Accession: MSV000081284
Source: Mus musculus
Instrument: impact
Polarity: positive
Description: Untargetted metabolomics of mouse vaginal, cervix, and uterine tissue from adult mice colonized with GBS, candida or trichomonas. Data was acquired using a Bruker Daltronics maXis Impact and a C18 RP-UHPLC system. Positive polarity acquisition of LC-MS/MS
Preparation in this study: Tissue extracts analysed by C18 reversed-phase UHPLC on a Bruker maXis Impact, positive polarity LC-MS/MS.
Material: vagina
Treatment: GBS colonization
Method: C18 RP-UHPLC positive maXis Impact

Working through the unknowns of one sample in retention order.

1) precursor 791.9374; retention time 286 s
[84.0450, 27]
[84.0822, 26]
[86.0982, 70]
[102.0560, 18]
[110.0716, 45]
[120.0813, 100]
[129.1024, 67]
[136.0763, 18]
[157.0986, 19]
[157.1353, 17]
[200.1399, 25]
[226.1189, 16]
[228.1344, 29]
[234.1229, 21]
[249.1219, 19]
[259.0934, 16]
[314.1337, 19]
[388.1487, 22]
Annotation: Small ions: 136.0763 C8H10NO+, 120.0813 C8H10N+, 102.0560 C4H8NO2+, 84.0450 C4H6NO+. Often a marker: 136.0763 (tyrosine immonium), 120.0813 (phenylalanine immonium), 84.0450 (glutamate or glutamine fragment); isomers are possible.

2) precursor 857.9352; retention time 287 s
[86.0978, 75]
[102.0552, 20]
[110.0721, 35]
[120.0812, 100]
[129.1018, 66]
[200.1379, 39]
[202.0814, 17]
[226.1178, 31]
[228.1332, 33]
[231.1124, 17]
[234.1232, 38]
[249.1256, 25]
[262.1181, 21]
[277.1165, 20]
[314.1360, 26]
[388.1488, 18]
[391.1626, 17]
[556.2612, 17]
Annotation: Small ions: 120.0812 C8H10N+, 102.0552 C4H8NO2+. Often a marker: 120.0812 (phenylalanine immonium); isomers are possible.

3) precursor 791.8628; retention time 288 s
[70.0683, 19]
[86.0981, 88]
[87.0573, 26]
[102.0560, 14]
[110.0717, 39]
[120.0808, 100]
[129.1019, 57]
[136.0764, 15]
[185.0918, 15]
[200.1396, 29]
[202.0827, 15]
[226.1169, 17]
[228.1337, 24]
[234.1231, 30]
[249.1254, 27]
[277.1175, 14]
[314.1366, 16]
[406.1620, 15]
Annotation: Small ions: 136.0764 C8H10NO+, 120.0808 C8H10N+, 102.0560 C4H8NO2+. Often a marker: 120.0808 (phenylalanine immonium); isomers are possible.

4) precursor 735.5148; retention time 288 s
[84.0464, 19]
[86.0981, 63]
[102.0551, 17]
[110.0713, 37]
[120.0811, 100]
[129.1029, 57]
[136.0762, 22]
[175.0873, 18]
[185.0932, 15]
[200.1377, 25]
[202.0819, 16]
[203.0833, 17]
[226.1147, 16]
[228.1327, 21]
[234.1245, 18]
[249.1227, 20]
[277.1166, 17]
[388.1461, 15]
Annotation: Small ions: 136.0762 C8H10NO+, 129.1029 C6H13N2O+, 120.0811 C8H10N+, 102.0551 C4H8NO2+. Often a marker: 136.0762 (tyrosine immonium), 120.0811 (phenylalanine immonium); isomers are possible.

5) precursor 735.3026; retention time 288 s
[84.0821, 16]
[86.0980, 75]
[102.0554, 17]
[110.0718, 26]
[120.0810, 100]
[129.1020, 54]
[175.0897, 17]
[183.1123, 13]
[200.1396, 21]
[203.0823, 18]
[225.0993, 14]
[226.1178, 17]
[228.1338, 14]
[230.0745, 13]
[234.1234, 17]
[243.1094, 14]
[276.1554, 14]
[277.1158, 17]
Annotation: Small ions: 120.0810 C8H10N+, 102.0554 C4H8NO2+. Often a marker: 120.0810 (phenylalanine immonium); isomers are possible.

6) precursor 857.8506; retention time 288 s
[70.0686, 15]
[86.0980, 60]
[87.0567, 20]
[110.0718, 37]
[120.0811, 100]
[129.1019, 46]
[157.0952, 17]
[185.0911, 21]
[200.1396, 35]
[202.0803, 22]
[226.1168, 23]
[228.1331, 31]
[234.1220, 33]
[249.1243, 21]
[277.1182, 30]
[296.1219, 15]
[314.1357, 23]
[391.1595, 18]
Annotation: Small ions: 120.0811 C8H10N+. Often a marker: 120.0811 (phenylalanine immonium); isomers are possible.

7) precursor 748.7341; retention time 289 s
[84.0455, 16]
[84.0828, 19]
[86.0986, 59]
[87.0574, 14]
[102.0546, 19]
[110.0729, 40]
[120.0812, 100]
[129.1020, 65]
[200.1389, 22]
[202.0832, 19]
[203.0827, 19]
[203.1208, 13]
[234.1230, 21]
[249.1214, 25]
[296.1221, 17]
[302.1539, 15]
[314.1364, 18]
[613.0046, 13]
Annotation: Small ions: 120.0812 C8H10N+, 102.0546 C4H8NO2+, 84.0455 C4H6NO+. Often a marker: 120.0812 (phenylalanine immonium), 84.0455 (glutamate or glutamine fragment); isomers are possible.

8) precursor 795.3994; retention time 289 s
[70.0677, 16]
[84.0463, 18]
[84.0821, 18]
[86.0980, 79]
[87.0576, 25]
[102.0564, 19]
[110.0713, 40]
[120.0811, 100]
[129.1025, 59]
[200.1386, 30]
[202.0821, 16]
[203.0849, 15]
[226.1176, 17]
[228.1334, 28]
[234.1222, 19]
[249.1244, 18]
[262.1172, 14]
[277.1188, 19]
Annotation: Small ions: 120.0811 C8H10N+. Often a marker: 120.0811 (phenylalanine immonium); isomers are possible.

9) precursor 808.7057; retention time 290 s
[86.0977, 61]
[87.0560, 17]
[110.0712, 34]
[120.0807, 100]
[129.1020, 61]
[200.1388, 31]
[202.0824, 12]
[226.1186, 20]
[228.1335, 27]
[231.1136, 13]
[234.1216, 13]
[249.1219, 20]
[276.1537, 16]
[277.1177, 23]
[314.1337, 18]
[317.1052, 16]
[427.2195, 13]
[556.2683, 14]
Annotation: Small ions: 120.0807 C8H10N+, 87.0560 C3H7N2O+. Often a marker: 120.0807 (phenylalanine immonium); isomers are possible.

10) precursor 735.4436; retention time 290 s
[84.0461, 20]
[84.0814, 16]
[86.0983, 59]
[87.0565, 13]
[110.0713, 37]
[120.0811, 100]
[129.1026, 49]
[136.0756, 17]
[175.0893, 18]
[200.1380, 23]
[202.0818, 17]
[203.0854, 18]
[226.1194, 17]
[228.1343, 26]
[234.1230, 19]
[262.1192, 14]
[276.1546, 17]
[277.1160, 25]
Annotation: Small ions: 120.0811 C8H10N+, 87.0565 C3H7N2O+, 84.0814 C5H10N+. Often a marker: 120.0811 (phenylalanine immonium), 84.0814 (lysine or pipecolate immonium); isomers are possible.

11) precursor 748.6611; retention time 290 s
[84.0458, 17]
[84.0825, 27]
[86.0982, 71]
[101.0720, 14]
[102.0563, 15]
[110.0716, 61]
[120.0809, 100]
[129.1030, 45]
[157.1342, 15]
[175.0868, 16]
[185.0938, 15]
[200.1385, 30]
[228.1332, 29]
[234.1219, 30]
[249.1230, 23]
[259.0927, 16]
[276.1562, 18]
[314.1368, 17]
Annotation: Small ions: 157.1342 C8H17N2O+, 129.1030 C6H13N2O+, 120.0809 C8H10N+, 101.0720 C4H9N2O+. Often a marker: 120.0809 (phenylalanine immonium); isomers are possible.

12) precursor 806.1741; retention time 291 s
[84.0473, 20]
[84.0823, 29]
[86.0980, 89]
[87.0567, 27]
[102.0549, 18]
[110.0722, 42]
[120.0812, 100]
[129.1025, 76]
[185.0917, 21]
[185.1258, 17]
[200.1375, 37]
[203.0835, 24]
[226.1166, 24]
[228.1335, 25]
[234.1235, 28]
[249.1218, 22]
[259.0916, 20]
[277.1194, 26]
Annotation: Small ions: 120.0812 C8H10N+, 102.0549 C4H8NO2+. Often a marker: 120.0812 (phenylalanine immonium); isomers are possible.

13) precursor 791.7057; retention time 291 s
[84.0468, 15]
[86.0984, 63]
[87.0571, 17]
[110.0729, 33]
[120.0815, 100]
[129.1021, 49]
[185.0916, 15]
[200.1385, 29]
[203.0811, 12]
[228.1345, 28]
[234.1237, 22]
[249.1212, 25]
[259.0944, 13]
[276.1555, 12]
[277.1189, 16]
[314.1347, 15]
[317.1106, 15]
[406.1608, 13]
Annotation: Small ions: 120.0815 C8H10N+. Often a marker: 120.0815 (phenylalanine immonium); isomers are possible.

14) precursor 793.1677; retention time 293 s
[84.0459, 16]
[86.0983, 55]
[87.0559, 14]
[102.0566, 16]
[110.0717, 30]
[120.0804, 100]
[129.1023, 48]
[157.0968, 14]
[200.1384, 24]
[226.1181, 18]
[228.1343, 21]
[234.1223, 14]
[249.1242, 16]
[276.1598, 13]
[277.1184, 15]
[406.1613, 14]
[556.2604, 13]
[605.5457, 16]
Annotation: Small ions: 120.0804 C8H10N+, 87.0559 C3H7N2O+. Often a marker: 120.0804 (phenylalanine immonium); isomers are possible.

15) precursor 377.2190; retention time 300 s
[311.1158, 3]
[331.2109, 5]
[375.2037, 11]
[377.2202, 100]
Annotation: Ion formula probably C24H29N2O2+. This scan alone may not settle the call.

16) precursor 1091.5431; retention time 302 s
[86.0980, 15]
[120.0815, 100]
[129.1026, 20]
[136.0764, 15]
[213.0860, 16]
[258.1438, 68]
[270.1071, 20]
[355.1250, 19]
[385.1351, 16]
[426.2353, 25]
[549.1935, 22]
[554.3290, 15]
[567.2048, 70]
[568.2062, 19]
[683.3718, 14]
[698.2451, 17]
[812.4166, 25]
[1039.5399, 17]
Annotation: Small ions: 136.0764 C8H10NO+, 120.0815 C8H10N+. Often a marker: 120.0815 (phenylalanine immonium); isomers are possible.

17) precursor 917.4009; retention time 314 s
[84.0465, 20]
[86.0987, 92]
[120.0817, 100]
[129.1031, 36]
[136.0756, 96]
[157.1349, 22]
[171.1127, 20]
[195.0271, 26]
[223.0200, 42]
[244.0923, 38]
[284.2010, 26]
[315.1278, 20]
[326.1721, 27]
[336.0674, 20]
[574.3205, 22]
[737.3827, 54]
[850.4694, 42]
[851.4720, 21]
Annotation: Small ions: 129.1031 C6H13N2O+, 120.0817 C8H10N+. Often a marker: 120.0817 (phenylalanine immonium); isomers are possible.

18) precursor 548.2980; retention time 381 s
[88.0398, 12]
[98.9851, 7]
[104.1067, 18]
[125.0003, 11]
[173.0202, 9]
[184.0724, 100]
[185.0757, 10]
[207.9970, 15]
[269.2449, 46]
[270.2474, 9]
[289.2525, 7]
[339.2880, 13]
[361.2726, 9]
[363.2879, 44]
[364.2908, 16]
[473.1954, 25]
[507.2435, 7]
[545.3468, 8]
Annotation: Ion C26H47NO9P+, likely [M+H]+ of C26H46NO9P; structure open. Likely class: Glycerophospholipids.
Peak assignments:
  363.2879 = C23H39O3+
  361.2726 = C23H37O3+
  339.2880 = C21H39O3+
  289.2525 = C20H33O+
  184.0724 = C5H15NO4P+
  173.0202 = C3H10O6P+
  125.0003 = C2H6O4P+
  104.1067 = C5H14NO+
  98.9851 = H4O4P+
  88.0398 = C3H6NO2+

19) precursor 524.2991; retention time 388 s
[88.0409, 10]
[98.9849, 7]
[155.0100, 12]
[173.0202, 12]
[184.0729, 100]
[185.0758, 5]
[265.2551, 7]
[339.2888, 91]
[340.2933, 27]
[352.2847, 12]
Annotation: Tentatively the lipid LPS 18:1 (C24H46NO9P, [M+H]+).
Peak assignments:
  352.2847 = C21H38NO3+
  339.2888 = C21H39O3+
  184.0729 = C5H15NO4P+
  173.0202 = C3H10O6P+
  155.0100 = C3H8O5P+
  98.9849 = H4O4P+

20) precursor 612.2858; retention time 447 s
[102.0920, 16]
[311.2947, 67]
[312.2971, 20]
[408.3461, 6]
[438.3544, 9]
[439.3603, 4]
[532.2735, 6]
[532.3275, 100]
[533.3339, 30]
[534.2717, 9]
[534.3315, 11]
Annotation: Mass differences fit SO3 to 532.3275. Small ions: 102.0920 C5H12NO+.

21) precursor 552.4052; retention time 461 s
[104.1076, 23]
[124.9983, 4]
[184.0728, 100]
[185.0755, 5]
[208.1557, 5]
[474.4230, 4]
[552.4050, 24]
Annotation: Ion C28H59NO7P+, likely [M+H]+ of C28H58NO7P; structure open.
Peak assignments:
  552.4050 = C28H59NO7P+ precursor
  208.1557 = C9H22NO4+
  184.0728 = C5H15NO4P+
  104.1076 = C5H14NO+

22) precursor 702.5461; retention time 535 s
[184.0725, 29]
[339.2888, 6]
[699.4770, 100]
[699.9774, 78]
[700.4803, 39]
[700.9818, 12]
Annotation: Composition C39H77NO7P+; not identified further. Some main peaks are unassigned, so the spectrum may be mixed.

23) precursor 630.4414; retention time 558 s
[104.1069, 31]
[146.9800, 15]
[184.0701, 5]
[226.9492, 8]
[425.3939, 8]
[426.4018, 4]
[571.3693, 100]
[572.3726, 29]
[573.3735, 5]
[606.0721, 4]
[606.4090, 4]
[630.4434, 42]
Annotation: Composition C32H66NNaO7P+; not identified further. This scan alone may not settle the call.

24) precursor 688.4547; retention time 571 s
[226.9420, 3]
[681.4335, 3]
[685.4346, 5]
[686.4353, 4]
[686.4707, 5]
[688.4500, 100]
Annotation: Ion formula probably C36H67NO9P+. This scan alone may not settle the call.

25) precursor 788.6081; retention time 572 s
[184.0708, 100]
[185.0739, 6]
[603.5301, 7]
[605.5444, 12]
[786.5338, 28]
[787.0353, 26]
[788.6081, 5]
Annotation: Ion formula probably C44H85NO8P+. What was isolated is the M+2 isotope of that ion.
